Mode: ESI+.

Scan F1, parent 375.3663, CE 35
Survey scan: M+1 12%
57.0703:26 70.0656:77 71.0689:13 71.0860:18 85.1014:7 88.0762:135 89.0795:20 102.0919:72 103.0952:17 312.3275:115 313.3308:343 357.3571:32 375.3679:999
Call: Composition C22H48NO3+; not identified further. The selected precursor is its M+1 isotope peak. (p = 0.97). RT = 10.1 min

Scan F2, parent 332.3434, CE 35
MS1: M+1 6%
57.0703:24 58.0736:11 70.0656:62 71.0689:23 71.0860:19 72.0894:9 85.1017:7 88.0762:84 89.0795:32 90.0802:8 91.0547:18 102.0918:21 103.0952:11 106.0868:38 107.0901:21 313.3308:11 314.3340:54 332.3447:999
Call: Best ion formula, uncertain: C20H44NO2+. The selected precursor is its M+2 isotope peak. (p = 0.75). RT = 10.1 min

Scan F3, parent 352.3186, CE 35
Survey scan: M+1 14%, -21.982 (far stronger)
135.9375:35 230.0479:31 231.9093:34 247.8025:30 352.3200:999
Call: Best ion formula, uncertain: C20H43NNaO2+. Another ion of the same compound would help confirm this. RT = 10.1 min

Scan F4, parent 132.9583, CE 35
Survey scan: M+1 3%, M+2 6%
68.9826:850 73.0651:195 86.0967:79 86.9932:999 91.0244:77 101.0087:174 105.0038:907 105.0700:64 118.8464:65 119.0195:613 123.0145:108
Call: Unassigned. RT = 10.1 min

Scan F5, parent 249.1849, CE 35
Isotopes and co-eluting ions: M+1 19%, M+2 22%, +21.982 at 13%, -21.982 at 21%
57.0703:396[C4H9+] 58.9364:63 67.9584:58 193.1229:321[C12H17O2+ loss of C4H8] 217.0398:70 246.7318:60 249.1858:999[C16H25O2+ (precursor)]
Call: Tentatively 3',5'-Bis(tert-butyl)-4'-hydroxyacetophenone, CC(=O)c1cc(C(C)(C)C)c(O)c(C(C)(C)C)c1 (C16H24O2, [M+H]+). (p = 0.51). RT = 10.1 min.
Structure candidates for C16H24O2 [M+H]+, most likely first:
  3',5'-Bis(tert-butyl)-4'-hydroxyacetophenone, CC(=O)c1cc(C(C)(C)C)c(O)c(C(C)(C)C)c1 51%
  6-tert-butyl-2,2,8-trimethyl-3,4-dihydrochromen-4-ol, Cc1cc(C(C)(C)C)cc2c1OC(C)(C)CC2O 5%
  2,4-ditert-butyl-6-methoxybenzaldehyde, COc1cc(C(C)(C)C)cc(C(C)(C)C)c1C=O 5%
  other 39%

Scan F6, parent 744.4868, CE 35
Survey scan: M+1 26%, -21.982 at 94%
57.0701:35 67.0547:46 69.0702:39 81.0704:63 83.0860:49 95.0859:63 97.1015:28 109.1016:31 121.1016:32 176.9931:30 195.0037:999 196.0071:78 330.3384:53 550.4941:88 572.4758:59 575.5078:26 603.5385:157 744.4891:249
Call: Best ion formula, uncertain: C38H73NaO10P+. RT = 10.1 min

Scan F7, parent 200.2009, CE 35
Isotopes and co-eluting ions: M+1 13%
55.0545:7[C4H7+] 57.0703:53[C4H9+ from *CCCC] 67.0545:7[C5H7+] 69.0703:27[C5H9+] 70.0735:18 71.0495:6[C4H7O+] 71.0859:33[C5H11+ from *CCCCC] 72.0448:48[C3H6NO+] 81.0702:8[C6H9+] 85.1016:10[C6H13+ from *CCCCCC] 88.0760:7[C4H10NO+ from *CC(=O)N(C)C] 95.0860:12[C7H11+] 100.0762:7[C5H10NO+ from *CCC(=O)N(C)C] 102.0918:35[C5H12NO+ from *CCC(=O)N(C)C] 112.1205:7 116.1075:35[C6H14NO+ from *CCCC(=O)N(C)C] 130.1231:14[C7H16NO+ from *CCCCC(=O)N(C)C] 200.2017:999[C12H26NO+ (precursor)]
Call: Likely N,N-Dimethyldecanamide, CCCCCCCCCC(=O)N(C)C (C12H25NO, [M+H]+). Class: Fatty Acyls. (p = 0.77). RT = 10.2 min.
Structure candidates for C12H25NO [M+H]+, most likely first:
  N,N-Dimethyldecanamide, CCCCCCCCCC(=O)N(C)C 77%
  other 23%

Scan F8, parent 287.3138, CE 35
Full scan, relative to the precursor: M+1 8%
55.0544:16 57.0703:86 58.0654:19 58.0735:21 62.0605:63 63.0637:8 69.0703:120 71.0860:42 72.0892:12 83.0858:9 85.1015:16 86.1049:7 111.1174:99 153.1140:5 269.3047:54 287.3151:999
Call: Best ion formula, uncertain: C18H40NO+. The selected precursor is its M+1 isotope peak. (p = 0.90). RT = 10.2 min

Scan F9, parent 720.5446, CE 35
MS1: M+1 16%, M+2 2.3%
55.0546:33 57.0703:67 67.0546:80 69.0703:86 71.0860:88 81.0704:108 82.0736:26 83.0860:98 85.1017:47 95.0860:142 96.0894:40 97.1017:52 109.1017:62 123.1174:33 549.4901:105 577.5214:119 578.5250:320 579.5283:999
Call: Best ion formula, uncertain: C39H77NO8P+. The selected precursor is its M+2 isotope peak. (p = 0.77). RT = 10.2 min

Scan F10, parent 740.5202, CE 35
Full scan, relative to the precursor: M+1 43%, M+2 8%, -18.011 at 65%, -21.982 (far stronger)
57.0703:109[C4H9+] 67.0546:107[C5H7+] 69.0703:99[C5H9+] 71.0860:118[C5H11+] 81.0703:152[C6H9+] 83.0860:133[C6H11+] 85.1015:77[C6H13+] 95.0861:178[C7H11+] 109.1018:86[C8H13+] 120.9667:864 164.0090:999[C2H8NNaO4P+] 549.4909:77[C35H65O4+] 550.4941:175 551.4980:443 577.5212:323 599.5048:381[C37H68NaO4+] 697.4800:338[C37H71NaO8P+ loss of C2H5N] 740.5231:848[C39H76NNaO8P+ (precursor)]
Call: Likely formula C39H76NO8P ([M+Na]+, ion C39H76NNaO8P+). Class: Glycerophospholipids. (p = 0.86). RT = 10.2 min

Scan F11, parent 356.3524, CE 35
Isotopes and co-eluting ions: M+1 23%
69.0703:39[C5H9+] 70.0656:64[C4H8N+] 83.0860:21[C6H11+] 88.0762:100[C4H10NO+] 97.1017:8[C7H13+] 102.0919:27[C5H12NO+] 106.0868:52[C4H12NO2+] 312.3277:6[C20H42NO+ loss of C2H4O] 338.3433:51[C22H44NO+ loss of H2O] 356.3540:999[C22H46NO2+ (precursor)]
Call: [M+H]+ of C22H45NO2; probably n-oleyldiethanolamine, CCCCCCCCC=CCCCCCCCCN(CCO)CCO or a near isomer. (p = 0.72). RT = 10.2 min.
Structure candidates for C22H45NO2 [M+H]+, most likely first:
  n-oleyldiethanolamine, CCCCCCCCC=CCCCCCCCCN(CCO)CCO 72%
  other 28%

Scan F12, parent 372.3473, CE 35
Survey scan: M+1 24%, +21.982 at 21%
57.0702:54[C4H9+] 67.0545:23 69.0701:27 70.0656:143[C4H8N+] 71.0860:36 73.0472:47 81.0703:39 88.0762:558[C4H10NO+] 91.0579:39 95.0861:34 106.0868:999[C4H12NO2+] 195.9461:31 213.9567:52 226.9407:26 286.0114:27 311.2958:144[C20H39O2+ loss of C2H7NO] 354.3376:43[C22H44NO2+ loss of H2O] 372.3487:266[C22H46NO3+ (precursor)]
Call: Likely formula C22H45NO3 ([M+H]+, ion C22H46NO3+). Class: Fatty Acyls. (p = 0.87). RT = 10.2 min.
Structure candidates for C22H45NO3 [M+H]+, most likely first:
  N,N-bis(2-hydroxyethyl)octadecanamide, CCCCCCCCCCCCCCCCCC(=O)N(CCO)CCO 30%
  2-(2-hydroxyethylamino)ethyl octadecanoate, CCCCCCCCCCCCCCCCCC(=O)OCCNCCO 7%
  other 63%

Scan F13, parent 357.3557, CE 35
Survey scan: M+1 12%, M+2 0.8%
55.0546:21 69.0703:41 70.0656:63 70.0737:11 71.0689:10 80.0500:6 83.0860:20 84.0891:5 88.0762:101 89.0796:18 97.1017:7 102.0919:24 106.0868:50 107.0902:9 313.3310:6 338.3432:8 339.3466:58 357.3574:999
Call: [M+H]+ of C22H45NO2; a weak lead is n-oleyldiethanolamine, CCCCCCCCC=CCCCCCCCCN(CCO)CCO or something close to it. The selected precursor is its M+1 isotope peak. (p = 0.67). RT = 10.2 min

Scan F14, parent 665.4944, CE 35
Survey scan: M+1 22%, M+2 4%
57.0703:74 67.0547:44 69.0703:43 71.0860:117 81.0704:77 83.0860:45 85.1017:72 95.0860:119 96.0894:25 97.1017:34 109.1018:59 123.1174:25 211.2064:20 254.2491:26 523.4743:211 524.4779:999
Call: Composition C35H71NO8P+; not identified further. The selected precursor is its M+1 isotope peak. RT = 10.2 min

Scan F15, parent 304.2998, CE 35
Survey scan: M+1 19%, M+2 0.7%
57.0703:51[C4H9+] 69.0703:49[C5H9+] 71.0859:24[C5H11+] 75.0266:24 80.0500:435[C5H6N+] 85.1015:11 91.0547:22[C7H7+] 93.0369:13 111.1174:57[C8H15+] 117.0735:15 304.3012:999[C21H38N+ (precursor)]
Call: [M]+ of C21H38N; probably Cetylpyridinium, CCCCCCCCCCCCCCCC[n+]1ccccc1 or a near isomer. Class: Pyridines and derivatives. (p = 0.80). RT = 10.2 min.
Structure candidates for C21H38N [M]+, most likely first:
  Cetylpyridinium, CCCCCCCCCCCCCCCC[n+]1ccccc1 80%
  Benzododecinium, CCCCCCCCCCCC[N+](C)(C)Cc1ccccc1 3%
  other 17%

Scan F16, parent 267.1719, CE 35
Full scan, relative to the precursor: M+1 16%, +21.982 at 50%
57.0701:21 98.9847:999[H4O4P+] 155.0473:29
Call: [M+H]+ of C12H27O4P; a weak lead is Tributyl phosphate, CCCCOP(=O)(OCCCC)OCCCC or something close to it. Class: Organic phosphoric acids and derivatives. (p = 0.60). RT = 10.2 min.
Structure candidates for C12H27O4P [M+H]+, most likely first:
  Tributyl phosphate, CCCCOP(=O)(OCCCC)OCCCC 46%
  Triisobutyl phosphate, CC(C)COP(=O)(OCC(C)C)OCC(C)C 13%
  other 41%

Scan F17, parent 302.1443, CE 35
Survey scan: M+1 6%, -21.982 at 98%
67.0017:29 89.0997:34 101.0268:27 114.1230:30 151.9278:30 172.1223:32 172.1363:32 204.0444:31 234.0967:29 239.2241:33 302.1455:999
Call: Composition C16H22NaO4+; not identified further. The selected precursor is its M+1 isotope peak. RT = 10.2 min

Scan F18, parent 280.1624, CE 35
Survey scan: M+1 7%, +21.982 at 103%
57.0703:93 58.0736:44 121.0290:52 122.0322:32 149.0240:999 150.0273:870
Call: Likely formula C16H22O4 ([M+H]+, ion C16H23O4+). Class: Benzene and substituted derivatives. The selected precursor is its M+1 isotope peak. (p = 0.74). RT = 10.3 min

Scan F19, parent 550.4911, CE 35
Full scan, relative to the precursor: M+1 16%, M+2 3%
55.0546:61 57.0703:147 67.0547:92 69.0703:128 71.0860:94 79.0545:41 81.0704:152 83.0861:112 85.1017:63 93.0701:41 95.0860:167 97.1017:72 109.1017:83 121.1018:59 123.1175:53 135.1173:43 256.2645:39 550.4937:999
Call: Best ion formula, uncertain: C35H65O4+. RT = 10.3 min

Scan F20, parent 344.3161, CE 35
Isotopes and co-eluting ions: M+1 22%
57.0703:24 70.0656:247[C4H8N+] 71.0860:38 85.1017:21 88.0763:999[C4H10NO+] 106.0868:255[C4H12NO2+] 283.2644:438[C18H35O2+ loss of C2H7NO] 344.3175:512[C20H42NO3+ (precursor)]
Call: [M+H]+ of C20H41NO3; a weak lead is N,N-bis(2-hydroxyethyl)hexadecanamide, CCCCCCCCCCCCCCCC(=O)N(CCO)CCO or something close to it. Class: Fatty Acyls. (p = 0.66). RT = 10.3 min.
Structure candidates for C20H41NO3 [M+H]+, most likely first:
  N,N-bis(2-hydroxyethyl)hexadecanamide, CCCCCCCCCCCCCCCC(=O)N(CCO)CCO 66%
  2-(2-hydroxyethylamino)ethyl hexadecanoate, CCCCCCCCCCCCCCCC(=O)OCCNCCO (in silico) 4%
  other 30%

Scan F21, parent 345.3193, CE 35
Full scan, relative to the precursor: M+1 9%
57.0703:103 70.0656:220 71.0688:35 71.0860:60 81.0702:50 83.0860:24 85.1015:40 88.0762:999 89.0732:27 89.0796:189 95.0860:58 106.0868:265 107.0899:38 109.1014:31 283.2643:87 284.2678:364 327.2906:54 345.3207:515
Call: [M+H]+ of C20H41NO3; a weak lead is N,N-bis(2-hydroxyethyl)hexadecanamide, CCCCCCCCCCCCCCCC(=O)N(CCO)CCO or something close to it. Class: Fatty Acyls. The selected precursor is its M+1 isotope peak. (p = 0.60). RT = 10.3 min

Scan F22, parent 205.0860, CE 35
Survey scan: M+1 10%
57.0702:156[C4H9+] 62.0900:61 65.0389:104[C5H5+] 81.0702:81[C6H9+] 91.0545:113[C7H7+] 93.0701:155[C7H9+] 94.0862:66 96.9630:114 121.0288:128[C7H5O2+ loss of C5H8O] 121.1015:155[C9H13+ loss of C3O3] 123.0812:388[C8H11O+ loss of C4H2O2] 127.8430:67 131.0863:137[C10H11+ loss of C2H2O3] 135.1177:67 146.0607:85 149.0239:999[C8H5O3+ loss of C4H8] 149.1333:73 188.0710:106
Call: Tentatively Monobutyl phthalate, CCCCOC(=O)c1ccccc1C(=O)O (C12H14O4, [M+H-H2O]+). Class: Benzene and substituted derivatives. (p = 0.57). RT = 10.3 min.
Structure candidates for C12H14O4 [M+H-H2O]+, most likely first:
  Monobutyl phthalate, CCCCOC(=O)c1ccccc1C(=O)O 57%
  Diethyl phthalate, CCOC(=O)c1ccccc1C(=O)OCC 4%
  other 39%

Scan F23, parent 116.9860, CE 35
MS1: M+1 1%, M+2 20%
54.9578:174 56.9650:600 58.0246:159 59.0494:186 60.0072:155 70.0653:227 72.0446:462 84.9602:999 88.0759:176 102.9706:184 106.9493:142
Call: Reads as inorganic or metal-containing ion. This scan alone may not settle the call. (p = 0.78). RT = 10.3 min

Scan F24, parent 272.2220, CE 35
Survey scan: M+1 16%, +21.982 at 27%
57.0703:118[C4H9+] 67.0545:37 71.0860:65[C5H11+] 85.1015:37 90.0555:999[C3H8NO2+] 95.0860:62[C7H11+] 109.1016:30 226.2174:44[C14H28NO+ loss of CH2O2]
Call: Likely formula C15H29NO3 ([M+H]+, ion C15H30NO3+). Class: Carboxylic acids and derivatives. (p = 0.97). RT = 10.3 min.
Structure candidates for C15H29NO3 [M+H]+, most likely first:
  2-(dodecanoylamino)propanoic acid, CCCCCCCCCCCC(=O)NC(C)C(=O)O 30%
  N-Dodecanoyl-N-methylglycine, CCCCCCCCCCCC(=O)N(C)CC(=O)O 13%
  other 57%

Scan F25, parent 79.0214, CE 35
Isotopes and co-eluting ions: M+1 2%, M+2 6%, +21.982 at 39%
61.0111:215[C2H5S+ loss of H2O] 62.0188:80 62.9902:32 63.9982:999 79.0217:754[C2H7OS+ (precursor)]
Call: Likely Dimethyl sulfoxide, C[S+](C)[O-] (C2H6OS, [M+H]+). This scan alone may not settle the call. (p = 0.84). RT = 10.3 min.
Structure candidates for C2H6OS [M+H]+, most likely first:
  Dimethyl sulfoxide, C[S+](C)[O-] 84%
  other 16%

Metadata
Organism: Vibrio cholerae
Instrument: Thermo Fusion Orbitrap
Material: bacterial cells
Method: rp pos
Strain: N16961 background
Study: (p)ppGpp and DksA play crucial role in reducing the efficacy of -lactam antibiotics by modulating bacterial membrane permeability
